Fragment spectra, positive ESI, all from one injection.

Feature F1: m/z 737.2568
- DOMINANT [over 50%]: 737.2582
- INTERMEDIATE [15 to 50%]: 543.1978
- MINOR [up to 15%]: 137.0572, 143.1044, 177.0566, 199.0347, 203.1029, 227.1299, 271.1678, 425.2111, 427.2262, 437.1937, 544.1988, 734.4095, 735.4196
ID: The ion is C40H42NaO12+. A better scan would help confirm this. Eluted at 386 s.

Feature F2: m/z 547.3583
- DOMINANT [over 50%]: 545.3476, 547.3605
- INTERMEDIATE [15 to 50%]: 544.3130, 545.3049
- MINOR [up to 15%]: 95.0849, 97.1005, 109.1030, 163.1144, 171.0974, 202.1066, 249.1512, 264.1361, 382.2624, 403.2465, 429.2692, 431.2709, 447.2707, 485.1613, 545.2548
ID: By mass alone: 97.1005 C7H13+, 95.0849 C7H11+. Eluted at 402 s.

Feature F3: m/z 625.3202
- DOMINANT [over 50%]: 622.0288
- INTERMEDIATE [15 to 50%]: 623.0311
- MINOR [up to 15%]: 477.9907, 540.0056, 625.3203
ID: Ion formula probably C30H50NaO12+. A better scan would help confirm this. Much of the strong signal is not assigned to this ion. Eluted at 385 s.

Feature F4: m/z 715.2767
- DOMINANT [over 50%]: 177.0538 [C10H9O3+]
- INTERMEDIATE [15 to 50%]: 137.0595 [C8H9O2+], 145.0271
- MINOR [up to 15%]: 163.0739, 178.0580, 189.0910 [C12H13O2+], 203.1064 [C13H15O2+], 247.0585 [C13H11O5+], 713.4169
ID: Ion C40H43O12+, likely [M+H]+ of C40H42O12; structure open. Class: Dibenzylbutane lignans. Eluted at 387 s.
Ranked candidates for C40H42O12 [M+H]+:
- COc1cc(C=CC(=O)OCC(Cc2ccc(O)c(OC)c2)C(COC(=O)C=Cc2ccc(O)c(OC)c2)Cc2ccc(O)c(OC)c2)ccc1O, p=0.30
- COc1ccc(C=CC(=O)OCC(Cc2ccc(O)c(OC)c2)C(COC(=O)C=Cc2ccc(O)c(OC)c2)Cc2ccc(O)c(OC)c2)cc1O, p=0.05
- COc1ccc(CC(COC(=O)C=Cc2ccc(O)c(OC)c2)C(COC(=O)C=Cc2ccc(O)c(OC)c2)Cc2ccc(O)c(OC)c2)cc1O (in silico), p=0.03
- something else, p=0.62

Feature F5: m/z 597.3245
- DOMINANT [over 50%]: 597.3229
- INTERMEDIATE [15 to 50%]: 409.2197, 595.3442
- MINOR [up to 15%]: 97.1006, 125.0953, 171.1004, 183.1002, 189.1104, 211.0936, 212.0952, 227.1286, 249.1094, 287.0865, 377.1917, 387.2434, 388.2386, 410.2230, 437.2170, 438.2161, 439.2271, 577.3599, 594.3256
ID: Ion formula probably C29H50NaO11+. This ion alone may not settle the call. Eluted at 378 s.

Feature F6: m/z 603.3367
- DOMINANT [over 50%]: 171.0998, 227.1268 [C12H19O4+], 397.2222 [C21H33O7+], 415.2317 [C21H35O8+]
- INTERMEDIATE [15 to 50%]: 125.0958 [C8H13O+], 189.1117 [C9H17O4+]
- MINOR [up to 15%]: 97.1011 [C7H13+], 143.1060 [C8H15O2+], 153.0912 [C9H13O2+], 228.1293, 241.1421 [C13H21O4+], 245.1370 [C12H21O5+], 299.2547, 379.2099 [C21H31O6+], 398.2255, 416.2329, 549.3076 [C30H45O9+], 567.3163 [C30H47O10+], 568.3192, 585.3260 [C30H49O11+], 586.3335, 601.3544
ID: Ion formula probably C30H51O12+. Eluted at 385 s.

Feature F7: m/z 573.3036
- DOMINANT [over 50%]: 313.2736 [C19H37O3+]
- INTERMEDIATE [15 to 50%]: 155.0091 [C3H8O5P+], 314.2773
- MINOR [up to 15%]: 98.9843 [H4O4P+], 125.0946, 184.0725, 571.3362, 573.3013 [C25H50O12P+ (precursor)]
ID: Probably LPI 16:0, C25H49O12P, as [M+H]+. Eluted at 411 s.

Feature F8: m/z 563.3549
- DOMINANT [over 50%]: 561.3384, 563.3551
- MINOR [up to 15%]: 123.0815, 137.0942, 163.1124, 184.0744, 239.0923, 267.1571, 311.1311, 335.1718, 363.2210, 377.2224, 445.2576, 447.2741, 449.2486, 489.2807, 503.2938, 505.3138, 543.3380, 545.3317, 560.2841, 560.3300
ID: Ion formula probably C30H52NaO8+. Eluted at 391 s.

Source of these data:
Sample origin: Homo sapiens
Acquired on: maXis
Study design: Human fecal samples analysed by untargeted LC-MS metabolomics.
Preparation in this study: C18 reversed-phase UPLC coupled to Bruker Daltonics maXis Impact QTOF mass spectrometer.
Material: feces
Method: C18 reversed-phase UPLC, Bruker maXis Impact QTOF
Title: ONR - Human- QTOF
MassIVE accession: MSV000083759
